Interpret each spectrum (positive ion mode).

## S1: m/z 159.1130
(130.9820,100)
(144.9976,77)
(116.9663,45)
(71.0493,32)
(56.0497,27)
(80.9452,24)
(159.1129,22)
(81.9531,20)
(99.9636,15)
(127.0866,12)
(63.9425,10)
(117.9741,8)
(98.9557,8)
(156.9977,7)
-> Neutral losses: CH4O to 127.0866. No formula scored well. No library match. RT 1676 s.

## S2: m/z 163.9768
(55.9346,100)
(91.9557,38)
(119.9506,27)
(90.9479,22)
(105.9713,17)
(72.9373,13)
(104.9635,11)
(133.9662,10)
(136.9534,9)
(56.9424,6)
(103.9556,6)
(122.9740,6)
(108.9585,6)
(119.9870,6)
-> Reads as inorganic or metal-containing ion. RT 1684 s.

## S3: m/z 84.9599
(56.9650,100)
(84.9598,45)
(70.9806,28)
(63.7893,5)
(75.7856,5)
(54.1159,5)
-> Probably not a sample metabolite as such: calcium adduct ion, CaCHO2+. RT 1696 s.

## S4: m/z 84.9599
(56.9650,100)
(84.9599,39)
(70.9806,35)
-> Probably not a sample metabolite as such: calcium adduct ion, CaCHO2+. This scan alone may not settle the call. RT 1701 s.

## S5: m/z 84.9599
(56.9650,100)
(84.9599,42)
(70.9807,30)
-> Probably not a sample metabolite as such: calcium adduct ion, CaCHO2+. RT 1704 s.

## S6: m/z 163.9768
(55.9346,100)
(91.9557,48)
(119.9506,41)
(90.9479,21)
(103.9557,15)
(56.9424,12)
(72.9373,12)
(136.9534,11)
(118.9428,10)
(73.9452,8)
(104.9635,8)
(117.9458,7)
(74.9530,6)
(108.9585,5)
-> Reads as inorganic or metal-containing ion. RT 1709 s.

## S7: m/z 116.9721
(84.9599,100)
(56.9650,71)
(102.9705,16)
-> Reads as inorganic or metal-containing ion. RT 1710 s.

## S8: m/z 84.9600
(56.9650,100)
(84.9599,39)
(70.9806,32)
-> Probably not a sample metabolite as such: calcium adduct ion, CaCHO2+. RT 1710 s.

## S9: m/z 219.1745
(219.1747,100) = C15H23O+ precursor
(95.0493,38) = C6H7O+ loss of C9H16
(57.0701,37) = C4H9+ loss of C11H14O
(105.0449,26)
(141.0009,12)
(77.0387,10) = C6H5+ loss of C9H18O
(203.1428,9) = C14H19O+ loss of CH4
(163.1118,8) = C11H15O+ loss of C4H8
(119.0854,8) = C9H11+ loss of C6H12O
(135.0810,5) = C9H11O+ loss of C6H12
(207.1333,5)
(105.0703,4) = C8H9+ loss of C7H14O
(79.9711,4)
(120.0319,4)
-> Likely formula C15H22O ([M+H]+, ion C15H23O+). RT 1711 s.
Possible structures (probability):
- 3,5-Di-tert-butylbenzaldehyde, CC(C)(C)c1cc(C=O)cc(C(C)(C)C)c1 as [M+H]+: 17%
- 3,5-Di-tert-butyl-4-hydroxybenzyl alcohol, CC(C)(C)c1cc(CO)cc(C(C)(C)C)c1O as [M+H-H2O]+: 3%
- not listed: 80%

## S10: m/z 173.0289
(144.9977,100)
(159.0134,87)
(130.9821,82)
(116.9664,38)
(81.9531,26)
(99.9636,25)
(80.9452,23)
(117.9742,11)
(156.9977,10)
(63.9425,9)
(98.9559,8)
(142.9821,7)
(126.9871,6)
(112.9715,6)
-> Reads as inorganic or metal-containing ion. RT 1712 s.

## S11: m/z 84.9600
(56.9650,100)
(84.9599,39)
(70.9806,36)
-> Probably not a sample metabolite as such: calcium adduct ion, CaCHO2+. RT 1713 s.

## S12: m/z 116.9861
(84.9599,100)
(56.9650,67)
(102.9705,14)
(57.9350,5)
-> Reads as inorganic or metal-containing ion. RT 1716 s.

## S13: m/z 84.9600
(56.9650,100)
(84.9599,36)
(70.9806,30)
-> Probably not a sample metabolite as such: calcium adduct ion, CaCHO2+. RT 1721 s.

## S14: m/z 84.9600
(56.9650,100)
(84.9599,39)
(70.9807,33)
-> Probably not a sample metabolite as such: calcium adduct ion, CaCHO2+. RT 1724 s.

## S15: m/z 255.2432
(195.1381,100)
(73.0398,73) = C2H5N2O+ loss of C13H26
(109.1014,41) = C8H13+ loss of C7H18N2O
(255.2433,38) = C15H31N2O+ precursor
(57.0701,37) = C4H9+ loss of C11H22N2O
(83.0857,22) = C6H11+ loss of C9H20N2O
(149.1326,21)
(151.1481,19) = C11H19+ loss of C4H12N2O
(107.0857,17) = C8H11+ loss of C7H20N2O
(95.0856,17) = C7H11+ loss of C8H20N2O
(111.0807,16) = C7H11O+ loss of C8H20N2
(137.0961,16) = C9H13O+ loss of C6H18N2
(139.0754,15)
(81.0700,14) = C6H9+ loss of C9H22N2O
-> Likely formula C15H30N2O ([M+H]+, ion C15H31N2O+). This scan alone may not settle the call. RT 1727 s.

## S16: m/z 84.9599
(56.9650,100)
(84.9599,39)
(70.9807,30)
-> Probably not a sample metabolite as such: calcium adduct ion, CaCHO2+. RT 1732 s.

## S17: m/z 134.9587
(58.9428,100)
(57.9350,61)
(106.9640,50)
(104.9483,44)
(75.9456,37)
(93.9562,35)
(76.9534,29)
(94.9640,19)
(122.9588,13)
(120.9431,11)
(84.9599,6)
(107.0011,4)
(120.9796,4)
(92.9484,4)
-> Reads as inorganic or metal-containing ion. RT 1733 s.

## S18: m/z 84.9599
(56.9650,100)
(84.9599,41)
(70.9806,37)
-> Probably not a sample metabolite as such: calcium adduct ion, CaCHO2+. RT 1735 s.

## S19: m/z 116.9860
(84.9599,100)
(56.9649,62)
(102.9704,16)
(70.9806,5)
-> Reads as inorganic or metal-containing ion. RT 1736 s.

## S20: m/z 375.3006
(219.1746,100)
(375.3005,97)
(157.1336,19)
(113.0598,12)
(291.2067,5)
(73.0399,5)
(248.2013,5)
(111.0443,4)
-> Candidate ion formulas, none certain: C23H39N2O2+ (score 0.81, explains 80%). Top candidate: [M+H]+ of C23H38N2O2. Assuming C23H39N2O2+: peaks explained: 291.2067 C17H27N2O2+, 248.2013 C16H26NO+, 219.1746 C15H23O+, 157.1336 C8H17N2O+, 113.0598 C6H9O2+, 111.0443 C6H7O2+, 73.0399 C2H5N2O+. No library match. RT 1737 s.

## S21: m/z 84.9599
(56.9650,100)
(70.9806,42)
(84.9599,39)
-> Probably not a sample metabolite as such: calcium adduct ion, CaCHO2+. RT 1738 s.

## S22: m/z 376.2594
(376.2598,100) = C21H34N3O3+ precursor
(111.0441,15) = C6H7O2+
(302.1864,14) = C17H24N3O2+ loss of C4H10O
(209.1287,11) = C11H17N2O2+ loss of C10H17NO
(115.0754,10) = C6H11O2+
(112.0475,9)
(216.1312,9)
(292.2024,8) = C16H26N3O2+ loss of C5H8O
(143.0703,8) = C7H11O3+
(144.0737,8)
(293.1862,7) = C16H25N2O3+ loss of C5H9N
(275.1754,7) = C16H23N2O2+ loss of C5H11NO
(215.1279,7)
(129.0545,5) = C6H9O3+
-> Tentatively CC(C)(C)C(=O)Nc1cc(NC(=O)C(C)(C)C)cc(NC(=O)C(C)(C)C)c1 (C21H33N3O3, [M+H]+). Likely class: Benzene and substituted derivatives. This scan alone may not settle the call. RT 1743 s.
Possible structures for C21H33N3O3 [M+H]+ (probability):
- CC(C)(C)C(=O)Nc1cc(NC(=O)C(C)(C)C)cc(NC(=O)C(C)(C)C)c1: 65%
- not listed: 35%

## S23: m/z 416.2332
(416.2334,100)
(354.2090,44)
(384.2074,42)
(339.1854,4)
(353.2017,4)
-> Neutral losses: CH4O to 384.2074. Candidate ion formulas, none certain: C26H30N3O2+ (score 0.68, explains 81%). Top candidate: [M+H]+ of C26H29N3O2. Assuming C26H30N3O2+: fragment formulas: 384.2074 C25H26N3O+, 353.2017 C25H25N2+, 339.1854 C24H23N2+. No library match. RT 1744 s.

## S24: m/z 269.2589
(269.2592,100) = C16H33N2O+ precursor
(226.2531,75) = C15H32N+ loss of HNCO
(73.0398,63) = C2H5N2O+ loss of C14H28
(69.0701,46) = C5H9+
(109.1012,41) = C8H13+ loss of C8H20N2O
(119.0857,37) = C9H11+ loss of C7H22N2O
(83.0858,32) = C6H11+ loss of C10H22N2O
(97.1014,22) = C7H13+ loss of C9H20N2O
(61.0398,21)
(95.0857,21) = C7H11+ loss of C9H22N2O
(147.0804,18)
(57.0701,17) = C4H9+
(81.0700,17) = C6H9+ loss of C10H24N2O
(195.1382,14)
-> Best ion formula, uncertain: C16H33N2O+. This scan alone may not settle the call. RT 1750 s.

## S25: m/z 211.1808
(95.0857,100) = C7H11+ loss of C5H12N2O
(211.1808,99) = C12H23N2O+ precursor
(109.1013,81) = C8H13+ loss of C4H10N2O
(168.1749,35) = C11H22N+ loss of HNCO
(73.0398,34) = C2H5N2O+ loss of C10H18
(98.0966,32) = C6H12N+ loss of C6H11NO
(151.1482,32) = C11H19+ loss of CH4N2O
(67.0544,31) = C5H7+ loss of C7H16N2O
(57.0700,31) = C4H9+ loss of C8H14N2O
(113.0711,25) = C5H9N2O+ loss of C7H14
(127.0867,24) = C6H11N2O+ loss of C6H12
(81.0700,22) = C6H9+ loss of C6H14N2O
(70.0653,19) = C4H8N+ loss of C8H15NO
(84.0810,17) = C5H10N+ loss of C7H13NO
-> Likely formula C12H22N2O ([M+H]+, ion C12H23N2O+). RT 1753 s.

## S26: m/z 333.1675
(333.1675,100) = C17H26NaO5+ precursor
(91.0544,17) = C7H7+
(92.0577,5)
(241.2721,5)
(277.1051,3) = C13H18NaO5+ loss of C4H8
(240.2688,2)
-> Likely formula C17H26O5 ([M+Na]+, ion C17H26NaO5+). Another ion of the same compound would help confirm this. RT 1756 s.

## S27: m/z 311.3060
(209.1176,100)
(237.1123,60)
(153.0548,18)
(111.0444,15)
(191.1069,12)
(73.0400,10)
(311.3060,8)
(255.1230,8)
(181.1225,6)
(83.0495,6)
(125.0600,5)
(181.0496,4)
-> Composition C19H39N2O+; not identified further. This scan alone may not settle the call. Much of the strong signal is not assigned to this ion. RT 1758 s.

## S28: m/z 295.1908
(221.1175,100) = C13H17O3+ loss of C4H10O
(85.0285,97) = C4H5O2+
(101.0234,66) = C4H5O3+ loss of C13H22O
(57.0700,65) = C4H9+
(193.1224,45) = C12H17O2+ loss of C5H10O2
(175.1119,45) = C12H15O+ loss of C5H12O3
(139.1119,32) = C9H15O+ loss of C8H12O3
(133.1013,29) = C10H13+ loss of C7H14O4
(73.0285,22) = C3H5O2+
(239.1279,22) = C13H19O4+ loss of C4H8
(137.0598,21) = C8H9O2+ loss of C9H18O2
(83.0857,20) = C6H11+
(165.0549,19) = C9H9O3+ loss of C8H18O
(203.1070,16)
-> Likely formula C17H26O4 ([M+H]+, ion C17H27O4+). RT 1762 s.

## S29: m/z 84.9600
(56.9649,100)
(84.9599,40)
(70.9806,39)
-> Probably not a sample metabolite as such: calcium adduct ion, CaCHO2+. RT 1762 s.

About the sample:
Organism or sample type: Mus musculus
Acquired on: Orbitrap ID-X
Preparation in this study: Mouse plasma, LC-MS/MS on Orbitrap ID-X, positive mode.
Treatment: Daboia russelii venom
Material: plasma
Method: positive mode, Orbitrap ID-X
Time: 24 h
Project: Snake Metabolomics bothrops Daboia
